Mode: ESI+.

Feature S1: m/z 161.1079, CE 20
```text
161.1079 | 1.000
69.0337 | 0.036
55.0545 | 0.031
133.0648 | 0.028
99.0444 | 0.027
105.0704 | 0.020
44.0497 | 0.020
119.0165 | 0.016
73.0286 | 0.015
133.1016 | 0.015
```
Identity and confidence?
Likely formula C10H12N2 ([M+H]+, ion C10H13N2+).

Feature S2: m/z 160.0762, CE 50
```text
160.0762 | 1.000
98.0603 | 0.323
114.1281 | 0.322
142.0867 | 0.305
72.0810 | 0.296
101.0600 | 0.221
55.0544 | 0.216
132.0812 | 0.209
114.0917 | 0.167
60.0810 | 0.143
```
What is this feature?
Likely formula C10H9NO ([M+H]+, ion C10H10NO+).

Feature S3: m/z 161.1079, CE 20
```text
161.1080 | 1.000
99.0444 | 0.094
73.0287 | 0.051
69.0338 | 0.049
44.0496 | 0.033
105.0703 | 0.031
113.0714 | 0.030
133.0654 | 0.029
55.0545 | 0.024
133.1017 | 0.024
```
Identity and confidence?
Likely formula C10H12N2 ([M+H]+, ion C10H13N2+).

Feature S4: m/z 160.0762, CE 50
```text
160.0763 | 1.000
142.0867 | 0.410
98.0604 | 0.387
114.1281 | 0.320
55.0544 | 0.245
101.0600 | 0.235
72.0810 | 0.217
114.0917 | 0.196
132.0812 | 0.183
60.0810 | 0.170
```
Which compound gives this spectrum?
Likely formula C10H9NO ([M+H]+, ion C10H10NO+).

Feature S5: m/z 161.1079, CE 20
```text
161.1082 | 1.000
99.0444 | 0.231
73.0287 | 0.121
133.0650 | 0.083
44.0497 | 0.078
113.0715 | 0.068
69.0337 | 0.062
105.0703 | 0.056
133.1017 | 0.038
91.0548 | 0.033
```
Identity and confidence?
Likely formula C10H12N2 ([M+H]+, ion C10H13N2+).

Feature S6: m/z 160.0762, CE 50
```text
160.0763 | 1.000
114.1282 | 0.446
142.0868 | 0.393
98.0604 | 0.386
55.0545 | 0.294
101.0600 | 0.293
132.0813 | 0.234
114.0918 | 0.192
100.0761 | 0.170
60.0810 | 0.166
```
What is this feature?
Likely formula C10H9NO ([M+H]+, ion C10H10NO+).

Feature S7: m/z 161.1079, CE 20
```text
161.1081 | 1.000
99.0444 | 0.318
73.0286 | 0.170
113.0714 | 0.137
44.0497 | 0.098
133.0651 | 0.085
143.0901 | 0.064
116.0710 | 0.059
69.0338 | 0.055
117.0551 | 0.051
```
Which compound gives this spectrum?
Likely formula C10H12N2 ([M+H]+, ion C10H13N2+).

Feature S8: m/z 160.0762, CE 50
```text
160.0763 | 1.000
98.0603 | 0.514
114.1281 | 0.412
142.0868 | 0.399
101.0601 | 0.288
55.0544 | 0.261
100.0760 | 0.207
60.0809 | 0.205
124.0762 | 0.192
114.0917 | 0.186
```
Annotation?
Likely formula C10H9NO ([M+H]+, ion C10H10NO+).

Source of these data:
MS platform: Thermo Orbitrap Exploris 480
Material: feces
Extract: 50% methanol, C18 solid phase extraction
Clinical group: ME/CFS patient
Run details: chromatography: Reversed phase; CORTECS UPLC T3 (50 x 2.1mm, 1.6um); sample source: Fecal sample; condition: MECFS
Study: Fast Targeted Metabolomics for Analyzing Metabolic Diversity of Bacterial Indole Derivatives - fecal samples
